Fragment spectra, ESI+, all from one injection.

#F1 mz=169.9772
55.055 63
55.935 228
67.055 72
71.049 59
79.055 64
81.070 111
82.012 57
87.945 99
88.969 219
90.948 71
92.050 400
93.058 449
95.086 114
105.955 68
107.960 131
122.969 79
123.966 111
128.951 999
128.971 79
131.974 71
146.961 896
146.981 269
Reads as inorganic or metal-containing ion. (p = 0.80). Observed at 0.0 min.

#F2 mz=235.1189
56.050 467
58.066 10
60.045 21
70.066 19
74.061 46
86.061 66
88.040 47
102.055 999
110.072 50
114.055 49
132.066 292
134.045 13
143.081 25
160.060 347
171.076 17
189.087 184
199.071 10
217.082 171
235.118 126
Ion formula probably C11H15N4O2+. The call may need more than this one scan. (p = 0.73). Observed at 1.5 min.
Ranked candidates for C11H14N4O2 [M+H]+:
  Cyclo(his-pro), O=C1C(Cc2cnc[nH]2)N=C(O)C2CCCN12: 0.44
  other: 0.56
Peak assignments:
  56.050 C3H6N+
  74.061 C3H8NO+
  86.061 C4H8NO+
  88.040 C3H6NO2+
  102.055 C4H8NO2+
  110.072 C5H8N3+
  114.055 C5H8NO2+
  235.118 C11H15N4O2+ precursor

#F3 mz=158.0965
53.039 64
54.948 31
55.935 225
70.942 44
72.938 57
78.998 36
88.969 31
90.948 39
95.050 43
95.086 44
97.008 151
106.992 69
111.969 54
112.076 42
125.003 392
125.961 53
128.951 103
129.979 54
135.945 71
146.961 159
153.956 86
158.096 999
Unassigned. Observed at 0.6 min.

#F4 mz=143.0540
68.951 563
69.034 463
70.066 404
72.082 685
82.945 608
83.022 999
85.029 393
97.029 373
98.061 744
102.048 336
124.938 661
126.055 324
Ion formula probably C2H8N4NaO2+. Another ion of the same compound would help confirm this. Observed at 0.9 min.

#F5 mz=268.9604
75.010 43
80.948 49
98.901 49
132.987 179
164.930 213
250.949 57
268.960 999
Reads as inorganic or metal-containing ion. (p = 0.80). Observed at 0.7 min.

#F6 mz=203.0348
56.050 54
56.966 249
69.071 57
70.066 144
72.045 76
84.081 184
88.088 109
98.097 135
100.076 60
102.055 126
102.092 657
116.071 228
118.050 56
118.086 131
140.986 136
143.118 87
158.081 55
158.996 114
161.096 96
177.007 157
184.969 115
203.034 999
No annotation. Observed at 1.3 min.

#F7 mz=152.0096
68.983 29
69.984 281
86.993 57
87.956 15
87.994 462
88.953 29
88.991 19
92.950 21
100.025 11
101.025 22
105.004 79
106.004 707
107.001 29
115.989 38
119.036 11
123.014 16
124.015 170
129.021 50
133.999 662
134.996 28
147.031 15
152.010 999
Neutral losses: H2O to 133.999, CO to 124.015, CH2O2 to 106.004, CH2O2 + H2O to 87.994. Observed at 0.7 min.

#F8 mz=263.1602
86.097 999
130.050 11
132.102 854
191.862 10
Ion C11H23N2O5+, likely [M+H]+ of C11H22N2O5; structure open. Class: Carboxylic acids and derivatives. (p = 0.81). Observed at 2.0 min.
Peak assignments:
  86.097 C5H12N+
  132.102 C6H14NO2+

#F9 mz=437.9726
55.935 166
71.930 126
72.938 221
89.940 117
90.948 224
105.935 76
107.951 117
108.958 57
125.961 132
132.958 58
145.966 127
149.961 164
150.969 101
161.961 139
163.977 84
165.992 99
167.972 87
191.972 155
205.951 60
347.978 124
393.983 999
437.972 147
Reads as inorganic or metal-containing ion. (p = 0.80). Observed at 1.4 min.

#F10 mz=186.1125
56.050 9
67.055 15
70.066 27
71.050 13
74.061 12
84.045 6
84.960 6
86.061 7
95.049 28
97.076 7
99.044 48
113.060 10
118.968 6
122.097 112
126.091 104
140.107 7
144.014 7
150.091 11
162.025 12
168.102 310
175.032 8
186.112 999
Ion C9H16NO3+, likely [M+H]+ of C9H15NO3; structure open. (p = 0.84). Observed at 1.3 min.
Peak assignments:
  67.055 C5H7+
  70.066 C4H8N+
  71.050 C4H7O+
  95.049 C6H7O+
  99.044 C5H7O2+
  122.097 C8H12N+
  126.091 C7H12NO+
  168.102 C9H14NO2+
  186.112 C9H16NO3+ precursor

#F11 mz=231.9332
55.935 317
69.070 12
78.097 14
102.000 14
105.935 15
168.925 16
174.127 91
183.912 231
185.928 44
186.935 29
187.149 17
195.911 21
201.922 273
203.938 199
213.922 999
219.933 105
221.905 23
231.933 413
Reads as inorganic or metal-containing ion. (p = 0.80). Observed at 0.5 min.

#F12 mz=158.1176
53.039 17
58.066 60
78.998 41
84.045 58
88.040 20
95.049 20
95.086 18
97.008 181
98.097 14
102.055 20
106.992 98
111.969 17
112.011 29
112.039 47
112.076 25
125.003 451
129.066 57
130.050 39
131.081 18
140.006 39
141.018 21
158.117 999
Ion formula probably C8H16NO2+. Another ion of the same compound would help confirm this. Observed at 1.4 min.

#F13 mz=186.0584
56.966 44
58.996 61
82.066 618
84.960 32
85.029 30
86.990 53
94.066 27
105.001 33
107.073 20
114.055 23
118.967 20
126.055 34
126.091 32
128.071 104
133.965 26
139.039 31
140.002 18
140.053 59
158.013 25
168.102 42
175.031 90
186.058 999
Ion formula probably C8H12NO2S+. The call may need more than this one scan. (p = 0.64). Observed at 1.5 min.
Peak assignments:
  58.996 C2H3S+
  82.066 C5H8N+
  85.029 C4H5O2+
  86.990 C3H3OS+
  94.066 C6H8N+
  105.001 C3H5O2S+
  126.055 C6H8NO2+
  126.091 C7H12NO+
  128.071 C6H10NO2+
  140.053 C7H10NS+
  186.058 C8H12NO2S+ precursor

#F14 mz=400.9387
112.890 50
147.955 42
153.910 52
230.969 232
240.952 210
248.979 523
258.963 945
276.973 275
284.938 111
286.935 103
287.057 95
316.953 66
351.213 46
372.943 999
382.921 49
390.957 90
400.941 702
Reads as inorganic or metal-containing ion. (p = 0.80). Observed at 0.7 min.

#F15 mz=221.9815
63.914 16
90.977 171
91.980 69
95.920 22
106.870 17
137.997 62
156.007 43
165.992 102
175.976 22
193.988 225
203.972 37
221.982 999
Reads as inorganic or metal-containing ion. (p = 0.65). Observed at 0.7 min.

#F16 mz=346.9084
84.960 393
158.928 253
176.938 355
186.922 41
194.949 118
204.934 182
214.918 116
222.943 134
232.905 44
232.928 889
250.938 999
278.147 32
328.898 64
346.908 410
Reads as inorganic or metal-containing ion. (p = 0.80). Observed at 0.7 min.

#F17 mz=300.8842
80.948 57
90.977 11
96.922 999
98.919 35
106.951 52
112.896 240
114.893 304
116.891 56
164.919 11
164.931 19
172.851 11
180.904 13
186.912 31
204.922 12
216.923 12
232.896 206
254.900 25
Reads as inorganic or metal-containing ion. (p = 0.80). Observed at 0.8 min.

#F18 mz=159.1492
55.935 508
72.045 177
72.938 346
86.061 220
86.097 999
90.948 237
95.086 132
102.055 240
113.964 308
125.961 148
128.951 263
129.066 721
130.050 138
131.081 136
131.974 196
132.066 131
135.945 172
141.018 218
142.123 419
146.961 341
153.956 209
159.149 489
Likely C3:0 Cadaverine, CCC(=O)NCCCCCN (C8H18N2O, [M+H]+). Much of the strong signal is not assigned to this ion. Observed at 1.7 min.

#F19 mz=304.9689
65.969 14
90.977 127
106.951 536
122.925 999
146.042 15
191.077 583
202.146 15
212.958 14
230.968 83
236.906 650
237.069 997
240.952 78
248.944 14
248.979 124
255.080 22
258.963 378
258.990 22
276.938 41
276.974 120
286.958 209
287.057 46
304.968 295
Reads as inorganic or metal-containing ion. (p = 0.80). Observed at 0.7 min.

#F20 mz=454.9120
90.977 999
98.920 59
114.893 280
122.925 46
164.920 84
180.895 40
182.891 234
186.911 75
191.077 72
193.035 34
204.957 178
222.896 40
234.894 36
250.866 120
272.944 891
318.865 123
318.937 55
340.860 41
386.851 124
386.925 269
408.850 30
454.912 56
Reads as inorganic or metal-containing ion. (p = 0.80). Observed at 0.7 min.

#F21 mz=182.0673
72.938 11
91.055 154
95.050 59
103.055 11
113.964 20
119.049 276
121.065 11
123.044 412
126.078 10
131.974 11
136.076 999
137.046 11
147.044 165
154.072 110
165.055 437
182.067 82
Ion formula probably C6H8N5O2+. The call may need more than this one scan. Observed at 1.6 min.

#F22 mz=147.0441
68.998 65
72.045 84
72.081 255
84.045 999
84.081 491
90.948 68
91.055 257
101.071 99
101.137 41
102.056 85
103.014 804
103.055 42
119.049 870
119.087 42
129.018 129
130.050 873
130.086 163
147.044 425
Neutral losses: CO to 119.049. Observed at 1.7 min.

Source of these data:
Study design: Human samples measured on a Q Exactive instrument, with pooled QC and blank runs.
Run type: pooled QC
Method: Q Exactive
Dataset: data grenoble-08-06-2020-blabla
Keywords: chu
